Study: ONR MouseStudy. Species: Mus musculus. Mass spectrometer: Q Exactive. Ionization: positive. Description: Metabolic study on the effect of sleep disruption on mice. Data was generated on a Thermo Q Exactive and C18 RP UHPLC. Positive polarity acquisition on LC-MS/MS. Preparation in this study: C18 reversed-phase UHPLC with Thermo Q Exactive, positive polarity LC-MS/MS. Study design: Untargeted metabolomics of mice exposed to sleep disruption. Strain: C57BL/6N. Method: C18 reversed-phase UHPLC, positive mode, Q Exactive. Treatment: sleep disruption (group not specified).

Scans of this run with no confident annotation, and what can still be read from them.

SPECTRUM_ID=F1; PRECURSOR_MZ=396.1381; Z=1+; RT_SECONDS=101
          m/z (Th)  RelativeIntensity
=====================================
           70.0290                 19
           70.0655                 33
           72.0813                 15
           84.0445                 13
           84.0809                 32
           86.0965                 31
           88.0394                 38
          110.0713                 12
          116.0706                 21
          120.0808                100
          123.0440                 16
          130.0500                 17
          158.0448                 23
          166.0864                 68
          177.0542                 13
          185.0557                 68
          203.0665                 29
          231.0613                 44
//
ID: Fragment formulas: 231.0613 C8H11N2O6+, 185.0557 C7H9N2O4+, 166.0864 C9H12NO2+, 120.0808 C8H10N+, 88.0394 C3H6NO2+, 70.0655 C4H8N+. Tentatively Asp-Asp-Phe, NC(CC(=O)O)C(=O)NC(CC(=O)O)C(=O)NC(Cc1ccccc1)C(=O)O or a related isomer (C17H21N3O8, [M+H]+).
Structure candidates for C17H21N3O8 [M+H]+, most likely first: NC(CC(=O)NC(CC(=O)O)C(=O)NC(Cc1ccccc1)C(=O)O)C(=O)O, p=0.20; Asp-Asp-Phe, NC(CC(=O)O)C(=O)NC(CC(=O)O)C(=O)NC(Cc1ccccc1)C(=O)O, p=0.16; not listed, p=0.64

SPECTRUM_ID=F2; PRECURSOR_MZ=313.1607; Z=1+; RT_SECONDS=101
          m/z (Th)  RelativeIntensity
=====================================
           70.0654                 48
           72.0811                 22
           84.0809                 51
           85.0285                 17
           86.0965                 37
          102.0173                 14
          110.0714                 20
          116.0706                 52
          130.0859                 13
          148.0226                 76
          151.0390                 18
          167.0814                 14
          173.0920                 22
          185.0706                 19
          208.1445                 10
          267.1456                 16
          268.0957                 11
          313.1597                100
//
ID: Small ions: 116.0706 C5H10NO2+, 86.0965 C5H12N+, 85.0285 C4H5O2+, 84.0809 C5H10N+, 72.0811 C4H10N+, 70.0654 C4H8N+. Possible markers: 86.0965 (leucine or isoleucine immonium), 84.0809 (lysine or pipecolate immonium), 70.0654 (proline immonium).

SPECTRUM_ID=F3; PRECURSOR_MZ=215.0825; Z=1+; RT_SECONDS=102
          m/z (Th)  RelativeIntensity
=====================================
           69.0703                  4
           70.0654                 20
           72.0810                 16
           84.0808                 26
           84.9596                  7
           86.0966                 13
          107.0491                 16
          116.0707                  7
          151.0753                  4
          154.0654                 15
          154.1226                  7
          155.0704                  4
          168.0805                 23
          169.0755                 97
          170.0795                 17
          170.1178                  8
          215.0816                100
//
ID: Peaks explained: 169.0755 C11H9N2+, 154.0654 C11H8N+, 107.0491 C7H7O+. C12H11N2O2+; most likely C12H10N2O2 as [M+H]+. No structure assigned.
Structure candidates for C12H10N2O2 [M+H]+, most likely first: 4,9-dihydro-3H-pyrido[3,4-b]indole-3-carboxylic acid, O=C(O)C1Cc2c([nH]c3ccccc23)C=N1, p=0.49; not listed, p=0.51

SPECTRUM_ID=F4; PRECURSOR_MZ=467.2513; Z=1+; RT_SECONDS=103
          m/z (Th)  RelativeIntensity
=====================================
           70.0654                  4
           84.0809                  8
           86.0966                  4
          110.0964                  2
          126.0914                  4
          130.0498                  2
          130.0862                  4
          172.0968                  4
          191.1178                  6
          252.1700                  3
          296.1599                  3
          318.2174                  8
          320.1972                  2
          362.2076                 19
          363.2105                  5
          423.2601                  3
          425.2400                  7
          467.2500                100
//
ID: C22H35N4O7+; most likely C22H34N4O7 as [M+H]+. No structure assigned. Likely class: Carboxylic acids and derivatives.
Structure candidates for C22H34N4O7 [M+H]+, most likely first: CC(=O)NC(CCCCN=c1ccn(CCCCC(NC(C)=O)C(=O)O)c(C)c1O)C(=O)O, p=0.13; not listed, p=0.87

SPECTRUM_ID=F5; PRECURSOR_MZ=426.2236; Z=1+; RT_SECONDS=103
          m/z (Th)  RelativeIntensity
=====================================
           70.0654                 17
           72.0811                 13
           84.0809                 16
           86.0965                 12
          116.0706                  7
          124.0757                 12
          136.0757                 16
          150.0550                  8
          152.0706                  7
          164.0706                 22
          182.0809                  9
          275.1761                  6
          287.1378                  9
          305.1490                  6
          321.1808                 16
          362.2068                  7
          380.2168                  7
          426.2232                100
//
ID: C20H32N3O7+; most likely C20H31N3O7 as [M+H]+. No structure assigned. A better scan would help confirm this.

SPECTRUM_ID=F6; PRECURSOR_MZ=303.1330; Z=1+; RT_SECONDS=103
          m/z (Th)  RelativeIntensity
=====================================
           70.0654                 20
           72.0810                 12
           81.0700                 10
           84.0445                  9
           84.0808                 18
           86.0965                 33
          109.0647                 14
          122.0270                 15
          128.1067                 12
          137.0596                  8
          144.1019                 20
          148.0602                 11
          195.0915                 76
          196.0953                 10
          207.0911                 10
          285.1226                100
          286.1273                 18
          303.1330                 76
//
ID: Best ion formula, uncertain: C16H19N2O4+. A better scan would help confirm this.

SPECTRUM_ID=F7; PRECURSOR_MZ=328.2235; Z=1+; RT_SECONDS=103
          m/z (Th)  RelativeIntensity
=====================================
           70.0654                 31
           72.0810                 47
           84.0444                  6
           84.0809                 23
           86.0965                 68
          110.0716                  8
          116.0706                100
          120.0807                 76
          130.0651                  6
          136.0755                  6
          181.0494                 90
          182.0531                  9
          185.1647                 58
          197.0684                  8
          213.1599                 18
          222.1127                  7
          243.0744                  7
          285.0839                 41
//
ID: Tentatively Leu-Val-Pro, CC(C)CC(N)C(=O)NC(C(=O)N1CCCC1C(=O)O)C(C)C or a related isomer (C16H29N3O4, [M+H]+). Likely class: Carboxylic acids and derivatives.
Structure candidates for C16H29N3O4 [M+H]+, most likely first: Val-Ile-Pro, CCC(C)C(NC(=O)C(N)C(C)C)C(=O)N1CCCC1C(=O)O, p=0.15; Val-Leu-Pro, CC(C)CC(NC(=O)C(N)C(C)C)C(=O)N1CCCC1C(=O)O, p=0.14; Leu-Val-Pro, CC(C)CC(N)C(=O)NC(C(=O)N1CCCC1C(=O)O)C(C)C, p=0.08; Ile-Val-Pro, CCC(C)C(N)C(=O)NC(C(=O)N1CCCC1C(=O)O)C(C)C, p=0.05; not listed, p=0.58

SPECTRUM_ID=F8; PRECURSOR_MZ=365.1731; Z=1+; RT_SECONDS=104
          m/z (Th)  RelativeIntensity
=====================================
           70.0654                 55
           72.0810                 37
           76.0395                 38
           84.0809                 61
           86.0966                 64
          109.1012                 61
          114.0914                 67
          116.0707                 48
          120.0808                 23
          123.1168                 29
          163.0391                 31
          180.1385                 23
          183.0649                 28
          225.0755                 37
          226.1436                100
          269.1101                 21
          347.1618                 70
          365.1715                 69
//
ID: Formula candidates: C15H29N2O6S+ (92% of fragment height). Mass differences fit H2O to 347.1618. Small ions: 123.1168 C9H15+, 116.0707 C5H10NO2+, 109.1012 C8H13+, 86.0966 C5H12N+, 84.0809 C5H10N+, 76.0395 C2H6NO2+, 72.0810 C4H10N+, 70.0654 C4H8N+. Possible markers: 86.0966 (leucine or isoleucine immonium), 84.0809 (lysine or pipecolate immonium), 70.0654 (proline immonium).

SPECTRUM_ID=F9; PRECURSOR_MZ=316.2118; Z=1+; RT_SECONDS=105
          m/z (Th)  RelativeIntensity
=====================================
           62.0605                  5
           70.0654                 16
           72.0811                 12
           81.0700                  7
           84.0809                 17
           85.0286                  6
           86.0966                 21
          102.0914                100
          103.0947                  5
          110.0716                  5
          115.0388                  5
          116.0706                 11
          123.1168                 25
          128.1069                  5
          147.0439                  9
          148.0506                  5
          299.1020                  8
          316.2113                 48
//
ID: Best ion formula, uncertain: C16H30NO5+. A better scan would help confirm this.

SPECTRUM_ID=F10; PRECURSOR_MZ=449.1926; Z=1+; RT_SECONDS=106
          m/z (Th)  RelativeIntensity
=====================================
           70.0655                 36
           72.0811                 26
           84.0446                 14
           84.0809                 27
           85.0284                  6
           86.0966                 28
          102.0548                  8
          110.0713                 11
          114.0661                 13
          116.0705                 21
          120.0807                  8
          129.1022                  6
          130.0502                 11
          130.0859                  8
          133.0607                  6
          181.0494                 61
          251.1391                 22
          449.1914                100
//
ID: Formula candidates: C23H25N6O4+ (100% of fragment height). Small ions: 130.0502 C5H8NO3+, 116.0705 C5H10NO2+, 114.0661 C4H8N3O+, 86.0966 C5H12N+, 84.0809 C5H10N+, 84.0446 C4H6NO+, 72.0811 C4H10N+, 70.0655 C4H8N+. Possible markers: 86.0966 (leucine or isoleucine immonium), 84.0809 (lysine or pipecolate immonium), 84.0446 (glutamate or glutamine fragment).

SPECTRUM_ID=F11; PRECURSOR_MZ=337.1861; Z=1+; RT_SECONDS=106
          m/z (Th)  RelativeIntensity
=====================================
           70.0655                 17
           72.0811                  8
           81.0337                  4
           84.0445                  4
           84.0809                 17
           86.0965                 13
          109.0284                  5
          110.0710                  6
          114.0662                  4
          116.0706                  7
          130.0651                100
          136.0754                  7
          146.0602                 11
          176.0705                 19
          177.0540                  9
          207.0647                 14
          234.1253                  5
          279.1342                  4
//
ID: Best ion formula, uncertain: C16H25N4O4+.

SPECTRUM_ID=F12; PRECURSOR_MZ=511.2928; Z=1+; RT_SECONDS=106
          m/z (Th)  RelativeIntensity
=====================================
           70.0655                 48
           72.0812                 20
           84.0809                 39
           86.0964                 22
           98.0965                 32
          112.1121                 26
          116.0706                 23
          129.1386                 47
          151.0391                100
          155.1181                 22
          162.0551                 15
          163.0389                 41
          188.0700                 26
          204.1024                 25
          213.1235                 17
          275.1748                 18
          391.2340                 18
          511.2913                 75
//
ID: C28H39N4O5+; most likely C28H38N4O5 as [M+H]+. No structure assigned. A better scan would help confirm this.
Structure candidates for C28H38N4O5 [M+H]+, most likely first: NCCCNCCCCNCCCN(C(=O)C=Cc1ccc(O)cc1)C(=O)C=Cc1ccc(O)c(O)c1, p=0.19; O=C1CC(c2ccc(O)cc2)NCCCNCCCCN(C(=O)C=Cc2ccc(O)c(O)c2)CCCN1 (in silico), p=0.05; not listed, p=0.76

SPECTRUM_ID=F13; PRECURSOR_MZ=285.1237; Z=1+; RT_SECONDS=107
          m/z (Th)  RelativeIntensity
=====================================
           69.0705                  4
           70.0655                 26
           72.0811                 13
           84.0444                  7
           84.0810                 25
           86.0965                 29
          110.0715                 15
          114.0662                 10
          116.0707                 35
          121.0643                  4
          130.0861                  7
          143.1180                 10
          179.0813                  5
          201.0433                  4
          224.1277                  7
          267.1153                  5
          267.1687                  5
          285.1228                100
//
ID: Best ion formula, uncertain: C16H17N2O3+. A better scan would help confirm this.

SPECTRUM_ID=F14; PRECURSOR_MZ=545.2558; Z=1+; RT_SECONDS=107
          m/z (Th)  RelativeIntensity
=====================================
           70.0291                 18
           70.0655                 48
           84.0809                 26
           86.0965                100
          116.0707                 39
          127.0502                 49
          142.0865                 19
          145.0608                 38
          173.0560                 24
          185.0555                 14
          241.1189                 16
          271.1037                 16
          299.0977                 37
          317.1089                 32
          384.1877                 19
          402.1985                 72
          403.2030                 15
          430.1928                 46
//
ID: C22H37N6O10+; most likely C22H36N6O10 as [M+H]+. No structure assigned.

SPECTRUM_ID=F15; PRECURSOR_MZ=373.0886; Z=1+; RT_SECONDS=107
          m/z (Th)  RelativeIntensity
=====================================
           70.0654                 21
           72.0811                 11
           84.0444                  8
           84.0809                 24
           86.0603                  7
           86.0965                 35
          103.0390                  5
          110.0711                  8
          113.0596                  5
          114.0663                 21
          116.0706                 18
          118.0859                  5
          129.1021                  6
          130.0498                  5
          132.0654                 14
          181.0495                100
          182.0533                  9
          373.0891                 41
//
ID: Small ions: 132.0654 C5H10NO3+, 116.0706 C5H10NO2+, 110.0711 C5H8N3+, 86.0965 C5H12N+, 84.0809 C5H10N+, 84.0444 C4H6NO+, 72.0811 C4H10N+, 70.0654 C4H8N+. Possible markers: 86.0965 (leucine or isoleucine immonium), 84.0809 (lysine or pipecolate immonium), 70.0654 (proline immonium).

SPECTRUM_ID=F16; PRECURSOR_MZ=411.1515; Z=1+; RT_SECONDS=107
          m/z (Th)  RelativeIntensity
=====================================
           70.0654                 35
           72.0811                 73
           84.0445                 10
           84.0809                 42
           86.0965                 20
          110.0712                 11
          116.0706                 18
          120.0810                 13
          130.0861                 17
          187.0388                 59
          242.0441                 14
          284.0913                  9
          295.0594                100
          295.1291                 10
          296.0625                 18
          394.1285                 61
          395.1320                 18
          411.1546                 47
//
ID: Small ions: 120.0810 C8H10N+, 116.0706 C5H10NO2+, 86.0965 C5H12N+, 84.0809 C5H10N+, 84.0445 C4H6NO+, 72.0811 C4H10N+, 70.0654 C4H8N+. Possible markers: 86.0965 (leucine or isoleucine immonium), 84.0809 (lysine or pipecolate immonium), 70.0654 (proline immonium).

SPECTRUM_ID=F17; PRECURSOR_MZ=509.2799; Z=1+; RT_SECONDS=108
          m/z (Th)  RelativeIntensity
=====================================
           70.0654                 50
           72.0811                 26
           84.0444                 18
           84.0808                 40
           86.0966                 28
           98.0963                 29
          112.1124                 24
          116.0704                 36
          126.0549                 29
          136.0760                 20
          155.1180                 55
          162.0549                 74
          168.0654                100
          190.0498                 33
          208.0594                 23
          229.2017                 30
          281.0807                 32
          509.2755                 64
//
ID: Small ions: 155.1180 C8H15N2O+, 116.0704 C5H10NO2+, 112.1124 C7H14N+, 98.0963 C6H12N+, 86.0966 C5H12N+, 84.0808 C5H10N+, 72.0811 C4H10N+, 70.0654 C4H8N+. Possible markers: 86.0966 (leucine or isoleucine immonium), 84.0808 (lysine or pipecolate immonium), 70.0654 (proline immonium).

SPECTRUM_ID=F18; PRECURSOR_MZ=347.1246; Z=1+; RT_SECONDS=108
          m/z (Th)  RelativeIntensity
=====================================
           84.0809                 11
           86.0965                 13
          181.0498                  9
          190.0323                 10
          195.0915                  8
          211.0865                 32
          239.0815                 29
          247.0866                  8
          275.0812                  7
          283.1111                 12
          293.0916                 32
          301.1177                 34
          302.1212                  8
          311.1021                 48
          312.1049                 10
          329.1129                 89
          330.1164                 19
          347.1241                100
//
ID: Fragments: 329.1129 C17H17N2O5+, 311.1021 C17H15N2O4+. Best ion formula, uncertain: C17H19N2O6+.
Structure candidates for C17H18N2O6 [M+H]+, most likely first: O=C(O)c1cc2c([nH]c3ccccc32)c(C(O)CC(O)C(O)CO)n1 (in silico), p=0.11; not listed, p=0.89

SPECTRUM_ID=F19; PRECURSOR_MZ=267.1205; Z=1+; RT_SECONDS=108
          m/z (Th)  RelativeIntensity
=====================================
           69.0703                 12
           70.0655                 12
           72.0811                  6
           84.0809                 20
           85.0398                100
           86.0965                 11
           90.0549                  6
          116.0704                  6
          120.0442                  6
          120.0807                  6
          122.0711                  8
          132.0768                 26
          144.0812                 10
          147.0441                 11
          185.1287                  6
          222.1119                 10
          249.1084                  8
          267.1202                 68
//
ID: Formula candidates: C10H15N6O3+ (93% of fragment height). If right, neutral C10H14N6O3, [M+H]+. Assuming C10H15N6O3+: fragment formulas: 132.0768 C4H10N3O2+, 85.0398 C3H5N2O+.

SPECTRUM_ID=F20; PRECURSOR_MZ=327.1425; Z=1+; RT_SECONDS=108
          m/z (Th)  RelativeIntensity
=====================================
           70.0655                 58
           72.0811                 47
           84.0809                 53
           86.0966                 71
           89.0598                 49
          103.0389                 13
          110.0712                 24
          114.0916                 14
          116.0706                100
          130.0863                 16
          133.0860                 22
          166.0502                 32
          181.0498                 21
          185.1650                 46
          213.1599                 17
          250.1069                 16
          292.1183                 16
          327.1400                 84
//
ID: Formula candidates: C10H24N4O6P+ (80% of fragment height). Small ions: 133.0860 C6H13O3+, 116.0706 C5H10NO2+, 114.0916 C6H12NO+, 89.0598 C4H9O2+, 86.0966 C5H12N+, 84.0809 C5H10N+, 72.0811 C4H10N+, 70.0655 C4H8N+. Possible markers: 133.0860 (polyethylene glycol unit), 89.0598 (polyethylene glycol unit), 86.0966 (leucine or isoleucine immonium).

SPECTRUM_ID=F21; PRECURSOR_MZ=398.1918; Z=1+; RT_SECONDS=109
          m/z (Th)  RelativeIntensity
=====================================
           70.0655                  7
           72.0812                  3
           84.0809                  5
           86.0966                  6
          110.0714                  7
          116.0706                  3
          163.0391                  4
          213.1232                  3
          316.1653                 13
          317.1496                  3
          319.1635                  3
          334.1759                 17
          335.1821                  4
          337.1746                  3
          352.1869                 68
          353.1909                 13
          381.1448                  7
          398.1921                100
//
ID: Main product ions: 352.1869 C17H26N3O5+, 334.1759 C17H24N3O4+. Best ion formula, uncertain: C18H28N3O7+.

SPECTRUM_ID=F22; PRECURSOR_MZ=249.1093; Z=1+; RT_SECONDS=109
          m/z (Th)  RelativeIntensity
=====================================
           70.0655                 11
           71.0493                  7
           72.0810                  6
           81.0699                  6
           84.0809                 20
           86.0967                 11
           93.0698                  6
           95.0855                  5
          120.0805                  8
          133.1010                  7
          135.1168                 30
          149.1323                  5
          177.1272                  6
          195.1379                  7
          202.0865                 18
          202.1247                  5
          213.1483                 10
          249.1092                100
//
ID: Small ions: 135.1168 C10H15+, 133.1010 C10H13+, 120.0805 C8H10N+, 86.0967 C5H12N+, 84.0809 C5H10N+, 72.0810 C4H10N+, 71.0493 C4H7O+, 70.0655 C4H8N+. Possible markers: 120.0805 (phenylalanine immonium), 86.0967 (leucine or isoleucine immonium), 84.0809 (lysine or pipecolate immonium).

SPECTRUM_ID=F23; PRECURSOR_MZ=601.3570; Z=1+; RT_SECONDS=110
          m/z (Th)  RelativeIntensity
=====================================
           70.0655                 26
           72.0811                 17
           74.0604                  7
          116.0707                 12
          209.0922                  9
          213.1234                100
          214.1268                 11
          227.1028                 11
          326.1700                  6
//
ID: Best ion formula, uncertain: C27H49N6O9+.

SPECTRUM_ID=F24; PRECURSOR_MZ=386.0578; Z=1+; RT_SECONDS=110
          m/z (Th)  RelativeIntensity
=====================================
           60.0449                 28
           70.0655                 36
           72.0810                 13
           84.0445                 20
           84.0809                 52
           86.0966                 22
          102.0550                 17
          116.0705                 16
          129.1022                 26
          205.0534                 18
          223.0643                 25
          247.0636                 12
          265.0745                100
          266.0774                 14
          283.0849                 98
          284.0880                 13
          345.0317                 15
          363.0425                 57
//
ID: Small ions: 116.0705 C5H10NO2+, 102.0550 C4H8NO2+, 86.0966 C5H12N+, 84.0809 C5H10N+, 84.0445 C4H6NO+, 72.0810 C4H10N+, 70.0655 C4H8N+, 60.0449 C2H6NO+. Possible markers: 86.0966 (leucine or isoleucine immonium), 84.0809 (lysine or pipecolate immonium), 84.0445 (glutamate or glutamine fragment).

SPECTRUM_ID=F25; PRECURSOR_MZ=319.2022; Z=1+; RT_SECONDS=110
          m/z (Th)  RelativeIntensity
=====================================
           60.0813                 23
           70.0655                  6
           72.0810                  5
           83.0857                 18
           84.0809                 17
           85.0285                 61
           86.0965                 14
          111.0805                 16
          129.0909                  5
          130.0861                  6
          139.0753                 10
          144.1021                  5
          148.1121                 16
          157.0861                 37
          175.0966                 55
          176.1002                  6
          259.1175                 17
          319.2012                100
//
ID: Small ions: 157.0861 C8H13O3+, 148.1121 C10H14N+, 86.0965 C5H12N+, 85.0285 C4H5O2+, 84.0809 C5H10N+, 83.0857 C6H11+, 70.0655 C4H8N+, 60.0813 C3H10N+. Possible markers: 86.0965 (leucine or isoleucine immonium), 85.0285 (the acylcarnitine marker), 84.0809 (lysine or pipecolate immonium).
